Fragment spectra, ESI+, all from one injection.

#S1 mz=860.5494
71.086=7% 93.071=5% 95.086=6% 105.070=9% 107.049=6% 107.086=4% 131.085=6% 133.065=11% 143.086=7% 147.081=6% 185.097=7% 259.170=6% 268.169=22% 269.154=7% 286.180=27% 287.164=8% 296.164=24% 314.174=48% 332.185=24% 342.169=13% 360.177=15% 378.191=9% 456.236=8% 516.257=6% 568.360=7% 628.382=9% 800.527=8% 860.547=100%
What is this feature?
Losses from the precursor: C2H4O2 to 800.527. Low-mass fragments fit 143.086 C11H11+, 131.085 C10H11+, 107.086 C8H11+, 107.049 C7H7O+, 105.070 C8H9+, 95.086 C7H11+, 93.071 C7H9+, 71.086 C5H11+. Retention 9.5 min.

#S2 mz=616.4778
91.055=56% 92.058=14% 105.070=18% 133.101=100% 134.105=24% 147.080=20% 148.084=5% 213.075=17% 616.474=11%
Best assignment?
Low-mass fragments fit 133.101 C10H13+, 105.070 C8H9+, 91.055 C7H7+. Often a marker: 91.055 (benzyl or tropylium); isomers are possible. Retention 9.5 min.

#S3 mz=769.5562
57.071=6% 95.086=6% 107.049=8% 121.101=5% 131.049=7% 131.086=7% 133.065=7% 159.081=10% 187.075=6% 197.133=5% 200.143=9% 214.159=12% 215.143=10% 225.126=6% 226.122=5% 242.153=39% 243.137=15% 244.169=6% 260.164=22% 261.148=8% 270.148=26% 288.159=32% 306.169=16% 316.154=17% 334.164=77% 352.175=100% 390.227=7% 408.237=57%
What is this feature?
Low-mass fragments fit 131.086 C10H11+, 121.101 C9H13+, 107.049 C7H7O+, 95.086 C7H11+, 57.071 C4H9+. Retention 9.6 min.

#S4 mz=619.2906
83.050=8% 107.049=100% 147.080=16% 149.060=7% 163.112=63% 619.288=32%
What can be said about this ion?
Tentative formulas, best first: C36H43O9+ 0.58. Top candidate: [M+H]+ of C36H42O9. If C36H43O9+: fragments: 163.112 C11H15O+, 149.060 C9H9O2+, 147.080 C10H11O+, 107.049 C7H7O+, 83.050 C5H7O+. Retention 9.6 min.

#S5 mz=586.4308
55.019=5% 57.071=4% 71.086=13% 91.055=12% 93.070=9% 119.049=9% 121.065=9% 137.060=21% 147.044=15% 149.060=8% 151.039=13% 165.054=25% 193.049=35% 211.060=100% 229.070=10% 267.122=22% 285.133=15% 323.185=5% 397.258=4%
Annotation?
Tentative composition C32H60NO8+. Retention 9.6 min.
Annotated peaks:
  397.258 C22H37O6+
  285.133 C14H21O6+
  267.122 C14H19O5+
  229.070 C10H13O6+
  211.060 C10H11O5+
  193.049 C10H9O4+
  165.054 C9H9O3+
  151.039 C8H7O3+
  149.060 C9H9O2+
  147.044 C9H7O2+
  137.060 C8H9O2+
  121.065 C8H9O+
  119.049 C8H7O+
  93.070 C7H9+
  91.055 C7H7+
  71.086 C5H11+
  57.071 C4H9+
  55.019 C3H3O+

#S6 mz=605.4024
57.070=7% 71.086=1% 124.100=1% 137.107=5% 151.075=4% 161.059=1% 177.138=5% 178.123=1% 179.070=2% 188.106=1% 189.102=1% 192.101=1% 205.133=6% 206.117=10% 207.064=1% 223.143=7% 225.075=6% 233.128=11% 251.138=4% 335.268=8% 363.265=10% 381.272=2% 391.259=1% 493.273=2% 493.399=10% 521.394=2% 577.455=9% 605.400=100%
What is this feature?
Low-mass fragments fit 137.107 C8H13N2+, 71.086 C5H11+, 57.070 C4H9+. Retention 9.6 min.

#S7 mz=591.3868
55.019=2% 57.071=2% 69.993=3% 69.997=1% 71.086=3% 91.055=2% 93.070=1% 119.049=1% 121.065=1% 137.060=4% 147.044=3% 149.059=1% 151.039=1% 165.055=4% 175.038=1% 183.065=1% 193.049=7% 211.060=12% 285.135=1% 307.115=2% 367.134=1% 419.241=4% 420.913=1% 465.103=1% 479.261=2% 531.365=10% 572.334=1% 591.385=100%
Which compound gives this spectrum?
C32H56NaO8+; most likely C32H56O8 as [M+Na]+. No structure assigned. Retention 9.6 min.
Annotated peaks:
  591.385 C32H56NaO8+ precursor
  531.365 C30H52NaO6+
  479.261 C24H40NaO8+
  419.241 C22H36NaO6+
  307.115 C14H20NaO6+
  211.060 C10H11O5+
  193.049 C10H9O4+
  183.065 C9H11O4+
  175.038 C10H7O3+
  165.055 C9H9O3+
  151.039 C8H7O3+
  149.059 C9H9O2+
  147.044 C9H7O2+
  137.060 C8H9O2+
  121.065 C8H9O+
  119.049 C8H7O+
  93.070 C7H9+
  91.055 C7H7+
  71.086 C5H11+
  57.071 C4H9+
  55.019 C3H3O+

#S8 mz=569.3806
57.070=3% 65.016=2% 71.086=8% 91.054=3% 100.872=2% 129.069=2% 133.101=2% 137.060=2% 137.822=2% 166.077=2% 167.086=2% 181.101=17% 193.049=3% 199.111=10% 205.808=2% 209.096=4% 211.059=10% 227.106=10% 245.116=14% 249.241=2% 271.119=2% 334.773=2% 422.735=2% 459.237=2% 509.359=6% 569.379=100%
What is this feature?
Losses from the precursor: C2H4O2 to 509.359. Low-mass fragments fit 133.101 C10H13+, 91.054 C7H7+, 71.086 C5H11+, 57.070 C4H9+. Often a marker: 91.054 (benzyl or tropylium); isomers are possible. Retention 9.6 min.

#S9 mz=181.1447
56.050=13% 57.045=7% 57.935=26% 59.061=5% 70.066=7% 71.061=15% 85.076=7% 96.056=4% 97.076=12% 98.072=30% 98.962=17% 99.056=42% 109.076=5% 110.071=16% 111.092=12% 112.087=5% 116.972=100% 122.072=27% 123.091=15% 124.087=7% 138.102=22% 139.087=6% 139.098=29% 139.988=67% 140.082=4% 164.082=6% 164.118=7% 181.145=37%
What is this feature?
Composition C9H17N4+; not identified further. A better scan would help confirm this. Retention 9.6 min.

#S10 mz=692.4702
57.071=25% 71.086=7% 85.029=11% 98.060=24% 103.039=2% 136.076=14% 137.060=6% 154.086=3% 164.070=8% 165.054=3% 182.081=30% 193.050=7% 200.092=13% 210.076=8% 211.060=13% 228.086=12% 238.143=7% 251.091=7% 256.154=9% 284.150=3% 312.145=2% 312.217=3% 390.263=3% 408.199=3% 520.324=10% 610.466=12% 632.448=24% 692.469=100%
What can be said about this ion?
Low-mass fragments fit 136.076 C8H10NO+, 103.039 C4H7O3+, 98.060 C5H8NO+, 85.029 C4H5O2+, 71.086 C5H11+, 57.071 C4H9+. Often a marker: 136.076 (tyrosine immonium); isomers are possible. Retention 9.6 min.

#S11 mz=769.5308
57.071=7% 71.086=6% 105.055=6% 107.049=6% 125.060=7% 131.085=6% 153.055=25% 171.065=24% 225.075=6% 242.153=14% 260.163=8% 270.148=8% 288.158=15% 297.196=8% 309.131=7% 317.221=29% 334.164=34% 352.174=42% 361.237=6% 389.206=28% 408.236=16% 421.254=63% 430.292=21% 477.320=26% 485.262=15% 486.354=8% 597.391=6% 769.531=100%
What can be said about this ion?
Low-mass fragments fit 131.085 C10H11+, 107.049 C7H7O+, 105.055 C4H9O3+, 71.086 C5H11+, 57.071 C4H9+. Retention 9.7 min.

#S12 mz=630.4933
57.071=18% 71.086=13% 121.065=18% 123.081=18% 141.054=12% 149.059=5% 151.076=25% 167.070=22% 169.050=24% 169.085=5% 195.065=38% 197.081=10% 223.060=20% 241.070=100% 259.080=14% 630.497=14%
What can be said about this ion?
C35H68NO8+; most likely C35H64O8 as [M+NH4]+. No structure assigned. Retention 9.7 min.
Annotated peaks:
  630.497 C35H68NO8+ precursor
  241.070 C11H13O6+
  223.060 C11H11O5+
  197.081 C10H13O4+
  195.065 C10H11O4+
  169.085 C9H13O3+
  169.050 C8H9O4+
  167.070 C9H11O3+
  151.076 C9H11O2+
  149.059 C9H9O2+
  141.054 C7H9O3+
  123.081 C8H11O+
  121.065 C8H9O+
  71.086 C5H11+
  57.071 C4H9+

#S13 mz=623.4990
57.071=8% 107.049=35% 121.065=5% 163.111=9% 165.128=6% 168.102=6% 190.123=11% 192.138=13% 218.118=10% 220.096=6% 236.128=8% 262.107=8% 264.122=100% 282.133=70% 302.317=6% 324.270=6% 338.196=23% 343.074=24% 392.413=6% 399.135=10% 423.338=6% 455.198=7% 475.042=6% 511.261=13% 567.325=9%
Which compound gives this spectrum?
Tentative formulas, best first: C36H67N2O6+ 0.45. Low-mass fragments fit 165.128 C11H17O+, 107.049 C7H7O+, 57.071 C4H9+. Retention 9.7 min.

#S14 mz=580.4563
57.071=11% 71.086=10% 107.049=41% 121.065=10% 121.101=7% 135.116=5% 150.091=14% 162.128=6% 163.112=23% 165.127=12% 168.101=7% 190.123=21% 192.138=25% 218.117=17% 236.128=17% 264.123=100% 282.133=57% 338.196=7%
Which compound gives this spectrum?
Tentative composition C34H62NO6+. Retention 9.7 min.
Annotated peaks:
  338.196 C18H28NO5+
  282.133 C14H20NO5+
  264.123 C14H18NO4+
  236.128 C13H18NO3+
  218.117 C13H16NO2+
  192.138 C12H18NO+
  190.123 C12H16NO+
  168.101 C9H14NO2+
  165.127 C11H17O+
  163.112 C11H15O+
  162.128 C11H16N+
  150.091 C9H12NO+
  135.116 C10H15+
  121.101 C9H13+
  121.065 C8H9O+
  107.049 C7H7O+
  71.086 C5H11+
  57.071 C4H9+

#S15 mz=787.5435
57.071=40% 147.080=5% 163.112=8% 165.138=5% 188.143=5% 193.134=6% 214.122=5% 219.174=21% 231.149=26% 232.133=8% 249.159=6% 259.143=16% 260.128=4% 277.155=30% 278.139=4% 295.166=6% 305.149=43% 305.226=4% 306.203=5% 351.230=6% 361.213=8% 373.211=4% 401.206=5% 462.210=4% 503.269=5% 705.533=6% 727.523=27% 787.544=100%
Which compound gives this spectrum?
Losses from the precursor: C2H4O2 to 727.523. Low-mass fragments fit 57.071 C4H9+. Retention 9.7 min.

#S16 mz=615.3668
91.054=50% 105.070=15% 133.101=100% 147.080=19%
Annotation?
Low-mass fragments fit 133.101 C10H13+, 105.070 C8H9+, 91.054 C7H7+. Often a marker: 91.054 (benzyl or tropylium); isomers are possible. Retention 9.7 min.

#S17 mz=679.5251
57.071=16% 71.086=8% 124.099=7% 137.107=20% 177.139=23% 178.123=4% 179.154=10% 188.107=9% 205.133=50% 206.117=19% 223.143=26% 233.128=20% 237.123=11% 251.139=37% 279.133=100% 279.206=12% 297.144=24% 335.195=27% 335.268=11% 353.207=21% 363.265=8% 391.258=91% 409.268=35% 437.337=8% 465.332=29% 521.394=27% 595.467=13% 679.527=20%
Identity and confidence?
Low-mass fragments fit 137.107 C8H13N2+, 71.086 C5H11+, 57.071 C4H9+. Retention 9.8 min.

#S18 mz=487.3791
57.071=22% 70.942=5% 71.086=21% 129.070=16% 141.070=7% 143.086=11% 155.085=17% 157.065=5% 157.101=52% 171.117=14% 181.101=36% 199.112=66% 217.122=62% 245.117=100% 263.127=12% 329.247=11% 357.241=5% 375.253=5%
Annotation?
Tentative composition C31H51O4+. Retention 9.8 min.
Annotated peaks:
  375.253 C23H35O4+
  329.247 C22H33O2+
  263.127 C15H19O4+
  245.117 C15H17O3+
  217.122 C14H17O2+
  199.112 C14H15O+
  181.101 C14H13+
  171.117 C13H15+
  157.101 C12H13+
  157.065 C11H9O+
  155.085 C12H11+
  143.086 C11H11+
  141.070 C11H9+
  129.070 C10H9+
  71.086 C5H11+
  57.071 C4H9+

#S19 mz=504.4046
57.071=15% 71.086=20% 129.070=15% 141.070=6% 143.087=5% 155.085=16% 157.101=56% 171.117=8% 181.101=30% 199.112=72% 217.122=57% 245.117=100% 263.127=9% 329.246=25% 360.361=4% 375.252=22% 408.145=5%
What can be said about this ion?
C31H54NO4+; most likely C31H50O4 as [M+NH4]+. No structure assigned. Retention 9.8 min.
Annotated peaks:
  375.252 C23H35O4+
  263.127 C15H19O4+
  245.117 C15H17O3+
  217.122 C14H17O2+
  199.112 C14H15O+
  181.101 C14H13+
  171.117 C13H15+
  157.101 C12H13+
  155.085 C12H11+
  143.087 C11H11+
  141.070 C11H9+
  129.070 C10H9+
  71.086 C5H11+
  57.071 C4H9+

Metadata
MS platform: Q Exactive Plus
Method: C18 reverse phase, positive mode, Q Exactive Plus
Run type: blank
Data set: Universtiy of Oklahoma USA soils 2019
